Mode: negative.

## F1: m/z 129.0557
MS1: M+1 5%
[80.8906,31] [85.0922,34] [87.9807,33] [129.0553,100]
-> Ion formula C6H9O3-; adduct and structure open. It comes off at 0.9 min. Collision energy 25.

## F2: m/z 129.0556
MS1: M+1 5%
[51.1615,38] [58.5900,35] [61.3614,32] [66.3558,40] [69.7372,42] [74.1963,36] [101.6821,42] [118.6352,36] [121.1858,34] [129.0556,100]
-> Ion formula C6H9O3-; adduct and structure open. This scan alone may not settle the call. Much of the strong signal is not assigned to this ion. It comes off at 1.1 min. Collision energy 25.

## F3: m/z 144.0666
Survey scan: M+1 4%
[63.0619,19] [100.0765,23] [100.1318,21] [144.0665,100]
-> Ion formula C6H10NO3-; adduct and structure open. It comes off at 1.2 min. Collision energy 25.

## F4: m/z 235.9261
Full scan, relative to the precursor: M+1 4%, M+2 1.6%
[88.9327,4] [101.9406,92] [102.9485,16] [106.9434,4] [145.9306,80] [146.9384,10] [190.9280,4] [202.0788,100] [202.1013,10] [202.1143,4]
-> Likely inorganic or metal-containing ion. Estimated probability 0.80. It comes off at 1.2 min. Collision energy 25.

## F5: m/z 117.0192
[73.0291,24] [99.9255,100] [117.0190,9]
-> C4H5O4-; most likely C4H6O4 as [M-H]-. No structure assigned. The spectrum may be mixed. It comes off at 1.4 min. Collision energy 25.

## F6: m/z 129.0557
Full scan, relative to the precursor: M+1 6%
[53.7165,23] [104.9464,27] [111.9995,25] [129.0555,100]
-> Ion formula C6H9O3-; adduct and structure open. This scan alone may not settle the call. It comes off at 1.5 min. Collision energy 25.

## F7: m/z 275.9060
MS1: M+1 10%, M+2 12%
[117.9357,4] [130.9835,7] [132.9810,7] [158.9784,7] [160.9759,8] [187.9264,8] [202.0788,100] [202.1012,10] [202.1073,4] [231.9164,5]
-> Likely inorganic or metal-containing ion. Estimated probability 0.80. It comes off at 1.6 min. Collision energy 25.

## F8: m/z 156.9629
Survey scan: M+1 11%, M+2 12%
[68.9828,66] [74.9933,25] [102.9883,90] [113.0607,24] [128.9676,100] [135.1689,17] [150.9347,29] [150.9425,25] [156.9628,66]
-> Likely inorganic or metal-containing ion. Estimated probability 0.80. It comes off at 1.6 min. Collision energy 25.

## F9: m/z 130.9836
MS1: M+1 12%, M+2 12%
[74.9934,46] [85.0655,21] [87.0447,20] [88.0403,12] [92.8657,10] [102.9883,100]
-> Losses from the precursor: CO to 102.9883. No formula scored well. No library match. It comes off at 1.6 min. Collision energy 25.

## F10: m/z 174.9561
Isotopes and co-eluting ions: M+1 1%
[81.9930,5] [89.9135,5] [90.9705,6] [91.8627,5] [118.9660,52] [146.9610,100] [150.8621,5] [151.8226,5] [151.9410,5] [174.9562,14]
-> Likely calcium adduct ion: CaC3H3O6-. Estimated probability 0.89. It comes off at 1.6 min. Collision energy 25.

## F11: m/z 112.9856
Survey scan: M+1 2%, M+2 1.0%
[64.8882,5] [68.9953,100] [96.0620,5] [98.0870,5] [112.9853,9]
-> [M-H]- of C2HF3O2; best candidate, uncertain: Trifluoroacetic acid, O=C(O)C(F)(F)F. Class: Carboxylic acids and derivatives. Estimated probability 0.60. It comes off at 1.8 min. Collision energy 25.
Ranked candidates for C2HF3O2 [M-H]-: Trifluoroacetic acid, O=C(O)C(F)(F)F (0.60); 2,2-difluoro-2-hydroxyacetyl fluoride, O=C(F)C(O)(F)F (0.07); difluoromethyl carbonofluoridate, O=C(F)OC(F)F (0.04); other (0.29)
Fragment ions: 112.9853 precursor; 68.9953 CF3-

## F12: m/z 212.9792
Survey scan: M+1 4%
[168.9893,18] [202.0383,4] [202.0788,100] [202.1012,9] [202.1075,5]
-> Ion formula C4F7O2-; adduct and structure open. Much of the strong signal is not assigned to this ion. It comes off at 1.9 min. Collision energy 25.

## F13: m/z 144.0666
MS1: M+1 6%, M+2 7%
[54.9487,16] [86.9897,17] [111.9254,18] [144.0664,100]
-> Ion formula C6H10NO3-; adduct and structure open. It comes off at 1.9 min. Collision energy 25.

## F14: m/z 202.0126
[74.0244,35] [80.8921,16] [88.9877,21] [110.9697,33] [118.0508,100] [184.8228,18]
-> No formula scored well. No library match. The spectrum may be mixed. It comes off at 2.0 min. Collision energy 25.

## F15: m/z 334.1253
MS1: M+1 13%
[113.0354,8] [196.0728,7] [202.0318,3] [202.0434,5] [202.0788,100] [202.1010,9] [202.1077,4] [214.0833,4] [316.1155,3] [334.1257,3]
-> Tentative composition C12H20N3O8-. It comes off at 2.0 min. Collision energy 25.

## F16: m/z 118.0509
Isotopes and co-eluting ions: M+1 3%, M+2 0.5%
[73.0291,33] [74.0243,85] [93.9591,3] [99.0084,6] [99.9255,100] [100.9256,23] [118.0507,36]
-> Ion formula C4H8NO3-; adduct and structure open. It comes off at 2.0 min. Collision energy 25.

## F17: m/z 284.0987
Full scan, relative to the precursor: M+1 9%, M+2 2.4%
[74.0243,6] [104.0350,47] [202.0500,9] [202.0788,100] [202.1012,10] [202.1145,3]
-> Tentative composition C9H18NO9-. Another ion of the same compound would help confirm this. Much of the strong signal is not assigned to this ion. It comes off at 2.1 min. Collision energy 25.

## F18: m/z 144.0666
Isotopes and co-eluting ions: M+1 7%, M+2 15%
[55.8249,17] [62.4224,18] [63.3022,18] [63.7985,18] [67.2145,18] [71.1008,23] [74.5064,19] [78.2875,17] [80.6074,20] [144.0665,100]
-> Tentative composition C6H10NO3-. This scan alone may not settle the call. Much of the strong signal is not assigned to this ion. It comes off at 2.1 min. Collision energy 25.

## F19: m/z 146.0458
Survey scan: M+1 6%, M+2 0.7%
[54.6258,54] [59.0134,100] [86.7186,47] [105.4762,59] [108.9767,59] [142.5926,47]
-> Ion formula C5H8NO4-; adduct and structure open. This scan alone may not settle the call. Much of the strong signal is not assigned to this ion. It comes off at 2.2 min. Collision energy 25.

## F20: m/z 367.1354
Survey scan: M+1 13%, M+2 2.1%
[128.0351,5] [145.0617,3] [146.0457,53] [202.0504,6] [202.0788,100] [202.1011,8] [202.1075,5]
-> No formula scored well. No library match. It comes off at 2.3 min. Collision energy 25.

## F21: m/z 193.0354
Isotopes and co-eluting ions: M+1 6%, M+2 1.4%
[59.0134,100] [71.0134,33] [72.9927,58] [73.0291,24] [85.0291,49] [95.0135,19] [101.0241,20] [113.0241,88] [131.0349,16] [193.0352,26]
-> [M-H]- of C6H10O7; a weak lead is 2,3,4,5-tetrahydroxy-6-oxohexanoic acid, O=CC(O)C(O)C(O)C(O)C(=O)O or something close to it. Estimated probability 0.63. It comes off at 2.3 min. Collision energy 25.
Ranked candidates for C6H10O7 [M-H]-: 2,3,4,5-tetrahydroxy-6-oxohexanoic acid, O=CC(O)C(O)C(O)C(O)C(=O)O (0.63); Glucuronic acid, O=C(O)C1OC(O)C(O)C(O)C1O (0.15); 2,3,4-trihydroxy-3-(hydroxymethyl)-5-oxopentanoic acid, O=CC(O)C(O)(CO)C(O)C(=O)O (0.04); other (0.18)
Fragment ions: 193.0352 precursor; 131.0349 C5H7O4-; 113.0241 C5H5O3-; 101.0241 C4H5O3-; 95.0135 C5H3O2-; 85.0291 C4H5O2-; 73.0291 C3H5O2-; 72.9927 C2HO3-; 71.0134 C3H3O2-; 59.0134 C2H3O2-

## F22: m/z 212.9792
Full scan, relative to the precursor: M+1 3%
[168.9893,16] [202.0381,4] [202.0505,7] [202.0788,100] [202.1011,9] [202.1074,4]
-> Ion formula C4F7O2-; adduct and structure open. Much of the strong signal is not assigned to this ion. It comes off at 2.3 min. Collision energy 25.

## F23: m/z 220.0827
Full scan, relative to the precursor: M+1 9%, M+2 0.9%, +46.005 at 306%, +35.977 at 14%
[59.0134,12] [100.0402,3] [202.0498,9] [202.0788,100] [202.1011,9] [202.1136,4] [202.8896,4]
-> Ion formula C8H14NO6-; adduct and structure open. Much of the strong signal is not assigned to this ion. It comes off at 2.3 min. Collision energy 25.

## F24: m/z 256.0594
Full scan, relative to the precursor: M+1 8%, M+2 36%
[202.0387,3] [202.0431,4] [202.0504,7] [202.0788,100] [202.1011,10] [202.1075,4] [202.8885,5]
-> Ion formula C8H15ClNO6-; adduct and structure open. Another ion of the same compound would help confirm this. Much of the strong signal is not assigned to this ion. It comes off at 2.3 min. Collision energy 25.

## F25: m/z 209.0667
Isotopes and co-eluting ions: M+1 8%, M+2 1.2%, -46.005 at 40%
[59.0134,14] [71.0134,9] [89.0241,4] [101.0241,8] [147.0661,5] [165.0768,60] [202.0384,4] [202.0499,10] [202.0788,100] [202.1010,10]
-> Ion formula C7H13O7-; adduct and structure open. Much of the strong signal is not assigned to this ion. It comes off at 2.4 min. Collision energy 25.

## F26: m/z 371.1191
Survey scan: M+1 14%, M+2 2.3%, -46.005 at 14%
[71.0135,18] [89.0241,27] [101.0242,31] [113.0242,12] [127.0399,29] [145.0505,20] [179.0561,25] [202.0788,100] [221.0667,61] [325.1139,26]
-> Ion formula C13H23O12-; adduct and structure open. Estimated probability 0.98. It comes off at 2.5 min. Collision energy 25.
Fragment ions: 325.1139 C12H21O10-; 221.0667 C8H13O7-; 179.0561 C6H11O6-; 145.0505 C6H9O4-; 127.0399 C6H7O3-; 113.0242 C5H5O3-; 101.0242 C4H5O3-; 89.0241 C3H5O3-; 71.0135 C3H3O2-

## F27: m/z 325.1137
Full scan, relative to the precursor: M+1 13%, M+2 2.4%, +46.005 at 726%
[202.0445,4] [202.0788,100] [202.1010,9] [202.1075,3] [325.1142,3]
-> Ion formula C12H21O10-; adduct and structure open. Another ion of the same compound would help confirm this. Much of the strong signal is not assigned to this ion. It comes off at 2.5 min. Collision energy 25.

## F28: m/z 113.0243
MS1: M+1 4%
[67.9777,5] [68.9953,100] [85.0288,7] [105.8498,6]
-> C5H5O3-; most likely C5H6O3 as [M-H]-. No structure assigned. Much of the strong signal is not assigned to this ion. It comes off at 2.6 min. Collision energy 25.

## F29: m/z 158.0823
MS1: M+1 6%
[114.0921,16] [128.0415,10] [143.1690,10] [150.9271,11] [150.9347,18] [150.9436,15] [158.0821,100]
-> C7H12NO3-; most likely C7H13NO3 as [M-H]-. No structure assigned. It comes off at 2.7 min. Collision energy 25.

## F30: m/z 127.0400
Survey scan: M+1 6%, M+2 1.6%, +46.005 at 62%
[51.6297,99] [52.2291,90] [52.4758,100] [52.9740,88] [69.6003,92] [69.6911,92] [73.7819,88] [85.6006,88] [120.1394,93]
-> Tentative composition C6H7O3-. Another ion of the same compound would help confirm this. Much of the strong signal is not assigned to this ion. It comes off at 2.8 min. Collision energy 25.

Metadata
Organism: Homo sapiens
Acquired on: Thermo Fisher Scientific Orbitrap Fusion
Material: infant stool
Extract: methanol
Clinical group: maternal vitamin D sufficient (25-D >45 ng/mL)
Sample metadata: sample source: Infant Stool MS Ionization; vitamin d status: High; chromatography: Reversed phase; Phenomenex Luna C18 (100 mm x 1 mm, 3-micron, 100 angstrom Pore)
Data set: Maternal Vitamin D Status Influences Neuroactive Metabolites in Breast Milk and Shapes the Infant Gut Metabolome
